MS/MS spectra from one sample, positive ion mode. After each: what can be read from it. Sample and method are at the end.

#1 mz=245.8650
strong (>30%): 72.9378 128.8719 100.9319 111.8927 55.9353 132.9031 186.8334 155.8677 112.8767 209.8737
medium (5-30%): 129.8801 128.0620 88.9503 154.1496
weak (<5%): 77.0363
Likely inorganic or metal-containing ion. Observed at 2.0 min.

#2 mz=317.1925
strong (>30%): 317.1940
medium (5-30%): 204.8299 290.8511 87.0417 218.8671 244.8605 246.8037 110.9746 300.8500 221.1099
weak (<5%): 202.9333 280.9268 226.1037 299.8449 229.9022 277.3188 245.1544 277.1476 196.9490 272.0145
The ion is C14H30NaO6+. This ion alone may not settle the call. Observed at 2.1 min.

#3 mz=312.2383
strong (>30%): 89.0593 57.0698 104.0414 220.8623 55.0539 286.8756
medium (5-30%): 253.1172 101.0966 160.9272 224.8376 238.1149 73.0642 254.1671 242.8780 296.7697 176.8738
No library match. No confident formula. By mass alone: 101.0966 C6H13O+, 89.0593 C4H9O2+, 57.0698 C4H9+, 55.0539 C4H7+. Commonly read as 89.0593 (polyethylene glycol unit), though other structures fit. Observed at 2.1 min.

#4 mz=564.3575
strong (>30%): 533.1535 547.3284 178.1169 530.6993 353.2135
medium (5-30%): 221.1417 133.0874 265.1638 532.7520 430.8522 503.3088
Ion formula probably C24H54NO13+. Some main peaks are unassigned, so the spectrum may be mixed. Observed at 2.2 min.

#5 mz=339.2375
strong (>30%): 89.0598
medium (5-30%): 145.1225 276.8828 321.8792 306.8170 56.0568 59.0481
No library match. Tentative formulas, best first: C16H35O7+, score 0.14. By mass alone: 145.1225 C8H17O2+, 89.0598 C4H9O2+. Commonly read as 89.0598 (polyethylene glycol unit), though other structures fit. Observed at 2.5 min.

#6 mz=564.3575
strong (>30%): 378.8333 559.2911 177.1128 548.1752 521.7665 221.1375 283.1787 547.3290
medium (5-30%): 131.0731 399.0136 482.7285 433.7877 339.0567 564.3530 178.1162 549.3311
Ion formula probably C24H54NO13+. Some main peaks are unassigned, so the spectrum may be mixed. Observed at 2.7 min.

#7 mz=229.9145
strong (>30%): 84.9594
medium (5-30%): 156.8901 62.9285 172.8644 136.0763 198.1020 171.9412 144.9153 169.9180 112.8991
Likely inorganic or metal-containing ion. Observed at 3.1 min.

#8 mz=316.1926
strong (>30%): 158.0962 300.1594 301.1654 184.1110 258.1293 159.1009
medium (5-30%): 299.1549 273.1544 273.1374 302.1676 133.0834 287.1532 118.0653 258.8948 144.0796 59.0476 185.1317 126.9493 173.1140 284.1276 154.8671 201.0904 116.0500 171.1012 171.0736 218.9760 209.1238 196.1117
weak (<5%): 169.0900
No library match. No confident formula. By mass alone: 118.0653 C8H8N+, 116.0500 C8H6N+. Observed at 3.3 min.

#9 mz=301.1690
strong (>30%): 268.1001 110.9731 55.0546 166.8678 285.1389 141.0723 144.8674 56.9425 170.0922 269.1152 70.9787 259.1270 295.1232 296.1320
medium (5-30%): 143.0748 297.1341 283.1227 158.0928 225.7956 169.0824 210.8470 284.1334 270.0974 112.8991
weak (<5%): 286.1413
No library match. No confident formula. By mass alone: 170.0922 C7H12N3O2+, 158.0928 C6H12N3O2+, 55.0546 C4H7+. Observed at 3.3 min.

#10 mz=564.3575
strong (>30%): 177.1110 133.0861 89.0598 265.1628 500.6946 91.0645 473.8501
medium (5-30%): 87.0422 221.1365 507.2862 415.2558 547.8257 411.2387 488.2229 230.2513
The ion is C24H54NO13+. Observed at 3.4 min.

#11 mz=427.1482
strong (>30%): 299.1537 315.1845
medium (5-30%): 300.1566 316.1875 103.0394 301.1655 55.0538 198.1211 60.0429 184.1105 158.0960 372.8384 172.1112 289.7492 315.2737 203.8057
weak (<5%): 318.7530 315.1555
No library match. No confident formula. By mass alone: 158.0960 C11H12N+, 103.0394 C4H7O3+, 55.0538 C4H7+. Observed at 3.5 min.

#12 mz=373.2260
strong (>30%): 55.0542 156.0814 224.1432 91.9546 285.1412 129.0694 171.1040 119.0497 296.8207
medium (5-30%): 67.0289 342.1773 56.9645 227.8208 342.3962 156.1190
Ion formula probably C25H29N2O+. Observed at 3.9 min.
Peak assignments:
- 55.0542 C4H7+
- 67.0289 C3H3N2+
- 119.0497 C8H7O+
- 129.0694 C10H9+
- 156.0814 C11H10N+
- 171.1040 C12H13N+•
- 224.1432 C16H18N+

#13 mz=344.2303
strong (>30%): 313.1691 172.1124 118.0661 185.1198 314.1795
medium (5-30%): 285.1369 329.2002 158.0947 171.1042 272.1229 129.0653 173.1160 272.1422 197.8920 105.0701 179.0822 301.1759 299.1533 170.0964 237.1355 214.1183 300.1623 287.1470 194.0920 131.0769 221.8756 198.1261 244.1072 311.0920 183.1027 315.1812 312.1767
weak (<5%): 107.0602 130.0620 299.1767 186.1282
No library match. No confident formula. By mass alone: 105.0701 C8H9+. Observed at 4.0 min.

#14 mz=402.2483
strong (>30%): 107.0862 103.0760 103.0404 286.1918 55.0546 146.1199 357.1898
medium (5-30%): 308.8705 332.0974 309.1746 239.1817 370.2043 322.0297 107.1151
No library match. No confident formula. By mass alone: 107.0862 C8H11+, 103.0760 C5H11O2+, 55.0546 C4H7+. Observed at 4.1 min.

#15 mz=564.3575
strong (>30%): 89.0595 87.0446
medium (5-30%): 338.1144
[M+NH4]+ of C24H50O13; best candidate, uncertain: dodecaethylene glycol, OCCOCCOCCOCCOCCOCCOCCOCCOCCOCCOCCOCCO. Observed at 4.3 min.
Ranked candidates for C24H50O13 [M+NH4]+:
- dodecaethylene glycol, OCCOCCOCCOCCOCCOCCOCCOCCOCCOCCOCCOCCO (0.65)
- OCCOCCOCCOCCOCCOCCCCOCCOCCOCCOCCOCCOO (0.04)
- not listed (0.31)
Peak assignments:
- 87.0446 C4H7O2+
- 89.0595 C4H9O2+

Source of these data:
Source: Tolypocladium inflatum
Instrument: 6545 Q-TOF LC/MS
Preparation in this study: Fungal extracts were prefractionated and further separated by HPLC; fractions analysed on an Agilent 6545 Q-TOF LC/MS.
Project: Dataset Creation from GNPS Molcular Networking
